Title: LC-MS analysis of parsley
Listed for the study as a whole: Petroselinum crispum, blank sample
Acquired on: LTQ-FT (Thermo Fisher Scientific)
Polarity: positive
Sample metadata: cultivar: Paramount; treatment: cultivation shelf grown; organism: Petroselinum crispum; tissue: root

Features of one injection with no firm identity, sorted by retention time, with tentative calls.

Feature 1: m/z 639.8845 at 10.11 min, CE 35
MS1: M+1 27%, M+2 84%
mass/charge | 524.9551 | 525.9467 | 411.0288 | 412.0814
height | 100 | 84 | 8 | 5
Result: Likely inorganic or metal-containing ion.

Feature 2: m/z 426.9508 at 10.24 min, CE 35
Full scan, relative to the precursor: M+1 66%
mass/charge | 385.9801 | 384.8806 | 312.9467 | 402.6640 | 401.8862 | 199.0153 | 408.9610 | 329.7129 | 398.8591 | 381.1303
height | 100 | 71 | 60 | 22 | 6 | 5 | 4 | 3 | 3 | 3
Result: Likely inorganic or metal-containing ion.

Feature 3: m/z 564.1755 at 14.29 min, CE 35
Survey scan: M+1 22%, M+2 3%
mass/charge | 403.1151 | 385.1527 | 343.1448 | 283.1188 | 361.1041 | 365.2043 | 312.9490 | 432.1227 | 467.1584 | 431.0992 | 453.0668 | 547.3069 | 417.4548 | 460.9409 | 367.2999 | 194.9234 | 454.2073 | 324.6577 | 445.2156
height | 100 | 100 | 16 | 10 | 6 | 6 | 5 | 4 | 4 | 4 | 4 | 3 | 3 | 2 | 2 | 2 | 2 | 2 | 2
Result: Candidate ion formulas, none certain: C23H34NO13S+ (score 0.45, explains 75%).

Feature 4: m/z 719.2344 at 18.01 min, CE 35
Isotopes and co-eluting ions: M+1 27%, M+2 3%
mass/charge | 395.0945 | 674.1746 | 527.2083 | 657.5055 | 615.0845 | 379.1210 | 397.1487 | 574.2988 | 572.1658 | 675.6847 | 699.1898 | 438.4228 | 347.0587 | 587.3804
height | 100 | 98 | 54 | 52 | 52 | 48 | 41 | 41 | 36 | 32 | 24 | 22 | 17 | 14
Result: Candidate ion formulas, none certain: C26H43N2O21+ (score 0.23, explains 56%).

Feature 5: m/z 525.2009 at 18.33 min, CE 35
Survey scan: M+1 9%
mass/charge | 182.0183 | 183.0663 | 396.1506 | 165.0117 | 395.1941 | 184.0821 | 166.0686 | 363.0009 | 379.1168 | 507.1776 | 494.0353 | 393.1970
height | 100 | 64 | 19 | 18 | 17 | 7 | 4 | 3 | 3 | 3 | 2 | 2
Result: No annotation.

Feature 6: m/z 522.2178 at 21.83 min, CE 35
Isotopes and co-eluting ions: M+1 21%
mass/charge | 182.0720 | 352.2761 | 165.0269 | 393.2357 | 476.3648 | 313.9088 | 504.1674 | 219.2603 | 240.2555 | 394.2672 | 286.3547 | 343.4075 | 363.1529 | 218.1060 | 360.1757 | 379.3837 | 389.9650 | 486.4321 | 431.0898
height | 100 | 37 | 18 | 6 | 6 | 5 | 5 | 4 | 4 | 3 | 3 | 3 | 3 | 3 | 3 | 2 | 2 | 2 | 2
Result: Unknown.

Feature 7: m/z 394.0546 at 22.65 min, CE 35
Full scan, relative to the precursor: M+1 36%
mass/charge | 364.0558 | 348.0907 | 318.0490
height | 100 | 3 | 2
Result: Candidate ion formulas, none certain: C20H17BrN3O+ (score 0.38, explains 74%).

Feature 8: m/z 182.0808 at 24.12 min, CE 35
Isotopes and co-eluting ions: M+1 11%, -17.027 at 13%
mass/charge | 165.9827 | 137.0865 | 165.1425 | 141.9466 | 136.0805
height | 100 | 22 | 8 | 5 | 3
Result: Ion formula probably C9H12NO3+. Some main peaks are unassigned, so the spectrum may be mixed.

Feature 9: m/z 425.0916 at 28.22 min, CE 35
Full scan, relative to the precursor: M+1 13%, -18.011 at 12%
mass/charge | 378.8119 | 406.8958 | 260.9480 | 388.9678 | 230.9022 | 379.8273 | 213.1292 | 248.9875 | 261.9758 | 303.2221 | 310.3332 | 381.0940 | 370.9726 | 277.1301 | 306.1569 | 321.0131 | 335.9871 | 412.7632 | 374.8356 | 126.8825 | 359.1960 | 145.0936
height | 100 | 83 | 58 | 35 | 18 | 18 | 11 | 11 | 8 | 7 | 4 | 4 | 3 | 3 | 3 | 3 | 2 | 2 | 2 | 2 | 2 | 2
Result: Likely inorganic or metal-containing ion.

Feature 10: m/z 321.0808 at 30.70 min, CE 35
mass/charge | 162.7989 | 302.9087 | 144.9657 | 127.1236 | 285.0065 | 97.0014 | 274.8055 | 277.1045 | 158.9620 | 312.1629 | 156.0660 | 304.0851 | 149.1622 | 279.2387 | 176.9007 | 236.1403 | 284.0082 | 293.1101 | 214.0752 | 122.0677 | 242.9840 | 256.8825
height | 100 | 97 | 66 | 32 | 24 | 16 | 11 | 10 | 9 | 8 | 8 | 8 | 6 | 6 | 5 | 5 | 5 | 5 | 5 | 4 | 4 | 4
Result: Fragments with one fitting formula: 156.0660 C7H10NO3+.

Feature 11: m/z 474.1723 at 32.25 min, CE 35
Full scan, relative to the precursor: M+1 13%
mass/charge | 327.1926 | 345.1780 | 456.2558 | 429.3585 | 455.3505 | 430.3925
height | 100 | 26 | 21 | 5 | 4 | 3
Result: [M+H]+ of C20H23N7O7; best candidate, uncertain: Folinic acid, Nc1nc(=O)c2c([nH]1)NCC(CNc1ccc(C(=O)NC(CCC(=O)O)C(=O)O)cc1)N2C=O.
Peak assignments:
327.1926 C17H23N6O+

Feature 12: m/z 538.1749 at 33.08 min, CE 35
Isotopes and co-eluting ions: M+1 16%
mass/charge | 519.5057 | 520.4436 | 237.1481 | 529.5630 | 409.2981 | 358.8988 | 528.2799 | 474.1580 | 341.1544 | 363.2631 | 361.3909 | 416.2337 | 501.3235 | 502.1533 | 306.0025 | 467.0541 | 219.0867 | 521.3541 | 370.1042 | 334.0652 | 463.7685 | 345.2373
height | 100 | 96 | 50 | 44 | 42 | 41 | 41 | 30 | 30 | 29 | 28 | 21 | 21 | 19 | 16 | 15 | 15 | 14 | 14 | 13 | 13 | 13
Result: Neutral losses: 2 H2O to 502.1533, CH2O2 + H2O to 474.1580.

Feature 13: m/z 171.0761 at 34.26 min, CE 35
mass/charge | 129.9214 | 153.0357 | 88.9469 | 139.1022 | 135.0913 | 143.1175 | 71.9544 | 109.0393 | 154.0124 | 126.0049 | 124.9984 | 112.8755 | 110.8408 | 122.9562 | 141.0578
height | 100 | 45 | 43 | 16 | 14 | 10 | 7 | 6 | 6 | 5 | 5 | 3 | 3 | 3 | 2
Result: Fragments with one fitting formula: 109.0393 C5H5N2O+. The spectrum may be mixed.

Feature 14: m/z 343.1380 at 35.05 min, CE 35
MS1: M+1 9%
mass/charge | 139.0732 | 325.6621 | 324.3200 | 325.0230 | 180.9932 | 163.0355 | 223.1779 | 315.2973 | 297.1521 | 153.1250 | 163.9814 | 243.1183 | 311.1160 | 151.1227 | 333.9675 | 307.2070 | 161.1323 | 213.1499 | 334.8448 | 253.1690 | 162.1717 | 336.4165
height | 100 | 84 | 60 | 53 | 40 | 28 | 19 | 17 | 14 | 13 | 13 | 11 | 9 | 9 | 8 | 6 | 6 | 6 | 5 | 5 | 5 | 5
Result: Fragments with one fitting formula: 162.1717 C6H20N5+, 161.1323 C12H17+, 151.1227 C9H15N2+.

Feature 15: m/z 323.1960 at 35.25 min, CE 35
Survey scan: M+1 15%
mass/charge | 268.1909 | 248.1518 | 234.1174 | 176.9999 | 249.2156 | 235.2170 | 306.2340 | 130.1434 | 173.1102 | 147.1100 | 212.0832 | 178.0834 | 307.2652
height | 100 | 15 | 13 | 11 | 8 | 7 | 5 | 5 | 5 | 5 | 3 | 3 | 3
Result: Candidate ion formulas, none certain: C17H27N2O4+ (score 0.38, explains 43%).

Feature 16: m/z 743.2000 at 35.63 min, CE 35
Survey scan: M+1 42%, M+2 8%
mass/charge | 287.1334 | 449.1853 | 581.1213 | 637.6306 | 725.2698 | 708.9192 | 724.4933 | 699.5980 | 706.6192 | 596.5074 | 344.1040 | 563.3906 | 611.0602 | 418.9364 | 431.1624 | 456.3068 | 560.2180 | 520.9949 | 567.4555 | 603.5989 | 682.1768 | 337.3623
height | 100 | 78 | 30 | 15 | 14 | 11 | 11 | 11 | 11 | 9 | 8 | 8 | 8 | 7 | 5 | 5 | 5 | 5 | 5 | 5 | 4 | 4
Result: Candidate ion formulas, none certain: C43H32N2NaO9+ (score 0.14, explains 50%).

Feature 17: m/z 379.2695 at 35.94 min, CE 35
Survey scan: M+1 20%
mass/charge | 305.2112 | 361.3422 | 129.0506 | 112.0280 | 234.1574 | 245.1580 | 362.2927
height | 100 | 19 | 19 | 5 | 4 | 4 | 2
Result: Candidate ion formulas, none certain: C19H39O7+ (score 0.15, explains 36%).

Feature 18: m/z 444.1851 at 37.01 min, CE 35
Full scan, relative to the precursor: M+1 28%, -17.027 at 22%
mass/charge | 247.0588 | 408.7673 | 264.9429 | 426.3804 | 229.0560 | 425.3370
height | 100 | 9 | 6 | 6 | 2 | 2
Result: No annotation.

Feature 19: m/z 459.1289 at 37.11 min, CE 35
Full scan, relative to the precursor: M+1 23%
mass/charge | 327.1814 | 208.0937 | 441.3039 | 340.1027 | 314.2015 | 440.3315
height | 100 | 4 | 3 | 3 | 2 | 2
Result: Unknown.

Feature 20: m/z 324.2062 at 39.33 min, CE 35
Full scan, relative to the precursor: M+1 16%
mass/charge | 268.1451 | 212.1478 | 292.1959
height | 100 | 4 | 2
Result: Candidate ion formulas, none certain: C20H26N3O+ (score 0.18, explains 65%).

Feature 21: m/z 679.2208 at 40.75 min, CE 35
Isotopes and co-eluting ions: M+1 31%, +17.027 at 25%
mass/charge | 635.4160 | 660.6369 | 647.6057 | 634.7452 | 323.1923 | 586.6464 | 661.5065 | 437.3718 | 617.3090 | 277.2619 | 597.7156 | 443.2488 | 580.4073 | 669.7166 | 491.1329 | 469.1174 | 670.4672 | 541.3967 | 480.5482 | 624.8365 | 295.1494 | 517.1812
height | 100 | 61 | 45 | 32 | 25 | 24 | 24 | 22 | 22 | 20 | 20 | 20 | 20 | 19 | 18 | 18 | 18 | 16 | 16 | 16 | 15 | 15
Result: Ion formula probably C30H40NaO16+. Some main peaks are unassigned, so the spectrum may be mixed.

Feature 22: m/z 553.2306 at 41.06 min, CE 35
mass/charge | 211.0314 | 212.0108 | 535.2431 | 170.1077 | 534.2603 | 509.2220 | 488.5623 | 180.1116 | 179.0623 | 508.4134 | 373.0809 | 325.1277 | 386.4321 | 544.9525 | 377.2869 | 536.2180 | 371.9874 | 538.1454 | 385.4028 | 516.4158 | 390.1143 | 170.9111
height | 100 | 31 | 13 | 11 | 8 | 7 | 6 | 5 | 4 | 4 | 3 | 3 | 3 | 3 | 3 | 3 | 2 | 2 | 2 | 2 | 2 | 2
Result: Unassigned. The spectrum may be mixed.
